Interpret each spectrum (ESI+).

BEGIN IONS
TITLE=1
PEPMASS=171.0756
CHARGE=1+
55.054 3
56.964 2
68.049 1
72.044 2
81.044 1
95.060 15 C5H7N2+ (C2H4O3 lost)
96.067 100
97.075 13 C5H9N2+ (C2H2O3 lost)
125.070 67 C6H9N2O+ (CH2O2 lost)
128.061 1
129.069 1
143.084 1
153.065 2
171.076 70 precursor
END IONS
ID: [M+H]+ of C7H10N2O3; best candidate, uncertain: 1-methyl-5-imidazolelactic acid, Cn1cncc1CC(O)C(=O)O. Likely class: Azoles. Confidence 0.64. It comes off at 74 s.
Structure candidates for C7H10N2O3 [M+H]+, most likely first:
- 1-methyl-5-imidazolelactic acid, Cn1cncc1CC(O)C(=O)O, p=64%
- 2-hydroxy-3-(1-methylimidazol-4-yl)propanoic acid, Cn1cnc(CC(O)C(=O)O)c1, p=7%
- other, p=29%

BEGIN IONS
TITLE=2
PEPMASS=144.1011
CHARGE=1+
55.054 28 C4H7+ (C3H7NO2 lost)
56.049 32 C3H6N+ (C4H8O2 lost)
58.065 100 C3H8N+ (C4H6O2 lost)
59.068 27
70.064 21 C4H8N+ (C3H6O2 lost)
71.049 21 C4H7O+ (C3H7NO lost)
72.052 22
81.033 30 C5H5O+ (C2H9NO lost)
82.064 40 C5H8N+ (C2H6O2 lost)
83.048 29 C5H7O+ (C2H7NO lost)
84.080 55 C5H10N+ (C2H4O2 lost)
86.059 26 C4H8NO+ (C3H6O lost)
87.043 22 C4H7O2+ (C3H7N lost)
91.053 38 C7H7+ (2 H2O + NH3 lost)
100.047 53
100.075 69 C5H10NO+ (C2H4O lost)
118.064 75
128.070 28 C6H10NO2+ (CH4 lost)
END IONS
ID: The ion is C7H14NO2+. This scan alone may not settle the call. Confidence 0.92. It comes off at 76 s.

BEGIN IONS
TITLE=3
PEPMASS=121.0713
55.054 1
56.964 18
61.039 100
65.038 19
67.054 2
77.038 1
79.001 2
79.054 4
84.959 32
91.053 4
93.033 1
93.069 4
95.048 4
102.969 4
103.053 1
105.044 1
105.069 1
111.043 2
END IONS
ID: The ion is C2H9N4O2+. This scan alone may not settle the call. Confidence 0.94. It comes off at 75 s.

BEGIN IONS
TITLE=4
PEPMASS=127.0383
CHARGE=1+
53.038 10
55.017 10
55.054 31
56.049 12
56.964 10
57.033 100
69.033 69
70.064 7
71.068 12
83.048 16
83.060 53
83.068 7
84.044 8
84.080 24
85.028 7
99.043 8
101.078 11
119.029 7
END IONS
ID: Neutral losses: CO2 to 83.048. By mass alone: 99.043 C5H7O2+, 85.028 C4H5O2+, 83.048 C5H7O+, 69.033 C4H5O+, 57.033 C3H5O+, 55.054 C4H7+, 55.017 C3H3O+, 53.038 C4H5+. No confident formula. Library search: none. It comes off at 74 s.

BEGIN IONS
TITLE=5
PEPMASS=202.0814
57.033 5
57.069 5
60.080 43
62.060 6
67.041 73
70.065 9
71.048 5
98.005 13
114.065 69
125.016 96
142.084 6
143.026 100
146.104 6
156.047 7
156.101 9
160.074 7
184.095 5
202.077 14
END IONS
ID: By mass alone: 114.065 C4H8N3O+, 71.048 C4H7O+, 70.065 C4H8N+, 62.060 C2H8NO+, 60.080 C3H10N+, 57.069 C4H9+, 57.033 C3H5O+. No confident formula. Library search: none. It comes off at 76 s.

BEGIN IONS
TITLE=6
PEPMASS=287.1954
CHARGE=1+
100.075 10 C5H10NO+
101.078 5
144.101 100 C7H14NO2+
145.104 81
215.842 5
240.005 5
269.977 9
280.277 5
END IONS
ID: Tentative composition C14H27N2O4+. Confidence 0.71. It comes off at 76 s.

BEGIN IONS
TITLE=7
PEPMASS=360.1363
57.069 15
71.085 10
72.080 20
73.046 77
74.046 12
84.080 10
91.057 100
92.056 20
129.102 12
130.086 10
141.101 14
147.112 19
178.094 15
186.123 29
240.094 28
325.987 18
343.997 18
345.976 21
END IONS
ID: The ion is C12H23N3NaO8+. This ion alone may not settle the call. It comes off at 75 s.

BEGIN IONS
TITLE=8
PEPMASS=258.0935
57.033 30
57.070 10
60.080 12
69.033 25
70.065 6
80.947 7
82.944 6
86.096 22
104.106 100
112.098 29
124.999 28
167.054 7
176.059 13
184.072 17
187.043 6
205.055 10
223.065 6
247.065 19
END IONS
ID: Tentative formulas, best first: C15H16NOS+ (47% of fragment height). Top candidate: [M+H]+ of C15H15NOS. If C15H16NOS+: fragment formulas: 70.065 C4H8N+, 69.033 C4H5O+, 60.080 C3H10N+, 57.070 C4H9+, 57.033 C3H5O+. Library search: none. It comes off at 75 s.

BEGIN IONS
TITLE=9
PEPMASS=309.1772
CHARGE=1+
69.033 12 C4H5O+
84.044 74 C4H6NO+
85.028 54 C4H5O2+
97.027 43 C5H5O2+
98.059 32 C5H8NO+
102.054 52 C4H8NO2+
114.054 19 C5H8NO2+
126.054 91 C6H8NO2+
127.038 17 C6H7O3+
130.049 75 C5H8NO3+
144.065 29 C6H10NO3+
148.059 100 C5H10NO4+
172.059 14 C7H10NO4+
184.089 39
190.070 40
208.059 16
226.070 38
274.091 18
END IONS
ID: Tentative composition C14H26N2NaO4+. This ion alone may not settle the call. Confidence 0.69. It comes off at 76 s.

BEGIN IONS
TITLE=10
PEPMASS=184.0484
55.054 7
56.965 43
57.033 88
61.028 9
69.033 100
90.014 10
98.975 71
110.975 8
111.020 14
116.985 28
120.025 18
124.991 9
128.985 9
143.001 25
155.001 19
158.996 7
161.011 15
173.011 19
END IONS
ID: By mass alone: 61.028 C2H5O2+. No confident formula. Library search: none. It comes off at 74 s.

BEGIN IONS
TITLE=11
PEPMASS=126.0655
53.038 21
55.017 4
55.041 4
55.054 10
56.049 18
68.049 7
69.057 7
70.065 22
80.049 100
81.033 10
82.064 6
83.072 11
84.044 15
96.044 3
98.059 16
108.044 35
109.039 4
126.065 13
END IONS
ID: Ion C5H8N3O+, likely [M+H]+ of C5H7N3O; structure open. It comes off at 76 s.

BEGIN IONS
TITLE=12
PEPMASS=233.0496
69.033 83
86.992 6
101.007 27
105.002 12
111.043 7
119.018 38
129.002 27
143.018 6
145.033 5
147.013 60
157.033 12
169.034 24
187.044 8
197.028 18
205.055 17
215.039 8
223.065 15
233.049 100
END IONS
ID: Neutral losses: CO to 205.055, 2 H2O to 197.028, CH2O2 + H2O to 169.034, C5H8O4 to 101.007. No confident formula. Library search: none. It comes off at 74 s.

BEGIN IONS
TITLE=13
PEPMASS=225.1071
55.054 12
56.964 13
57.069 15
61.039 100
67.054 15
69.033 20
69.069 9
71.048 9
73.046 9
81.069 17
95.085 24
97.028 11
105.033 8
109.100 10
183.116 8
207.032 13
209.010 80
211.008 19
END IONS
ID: By mass alone: 109.100 C8H13+, 95.085 C7H11+, 81.069 C6H9+, 71.048 C4H7O+, 69.033 C4H5O+, 67.054 C5H7+, 57.069 C4H9+, 55.054 C4H7+. No confident formula. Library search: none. It comes off at 76 s.

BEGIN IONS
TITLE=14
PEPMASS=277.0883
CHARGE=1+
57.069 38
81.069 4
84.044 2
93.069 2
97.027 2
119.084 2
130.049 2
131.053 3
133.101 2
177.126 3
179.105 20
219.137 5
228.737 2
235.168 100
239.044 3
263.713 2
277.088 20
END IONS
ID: Ion C9H18NaO8+, likely [M+Na]+ of C9H18O8; structure open. Some main peaks are unassigned, so the spectrum may be mixed. It comes off at 75 s.

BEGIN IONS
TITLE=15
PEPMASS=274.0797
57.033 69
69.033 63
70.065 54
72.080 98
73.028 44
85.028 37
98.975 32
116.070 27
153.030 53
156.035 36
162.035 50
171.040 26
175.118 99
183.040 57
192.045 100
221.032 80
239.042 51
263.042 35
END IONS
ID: Neutral losses: H2O + NH3 to 239.042. By mass alone: 116.070 C5H10NO2+, 85.028 C4H5O2+, 73.028 C3H5O2+, 72.080 C4H10N+, 70.065 C4H8N+, 69.033 C4H5O+, 57.033 C3H5O+. Commonly read as 70.065 (proline immonium), though other structures fit. No confident formula. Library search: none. It comes off at 74 s.

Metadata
Source: Homo sapiens
Mass spectrometer: Orbitrap Fusion Lumos
Sample: material: plasma (NIST RM 8231 suite); group: suite 3 material A; method: C18 HSS T3, positive mode; extract: cold ethanol protein precipitation
Data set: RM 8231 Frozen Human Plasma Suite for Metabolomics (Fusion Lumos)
